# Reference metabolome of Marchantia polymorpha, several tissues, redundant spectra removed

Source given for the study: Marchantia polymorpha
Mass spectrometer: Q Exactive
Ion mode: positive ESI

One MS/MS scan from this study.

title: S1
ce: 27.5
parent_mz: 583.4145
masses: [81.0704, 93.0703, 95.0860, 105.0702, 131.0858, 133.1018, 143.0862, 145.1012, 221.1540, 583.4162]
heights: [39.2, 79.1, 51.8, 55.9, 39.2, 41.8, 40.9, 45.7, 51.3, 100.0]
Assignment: Best ion formula, uncertain: C40H55O3+.
Peak assignments: 81.0704: C6H9+ | 93.0703: C7H9+ | 95.0860: C7H11+ | 105.0702: C8H9+ | 131.0858: C10H11+ | 133.1018: C10H13+ | 143.0862: C11H11+ | 145.1012: C11H13+ | 221.1540: C14H21O2+ | 583.4162: precursor
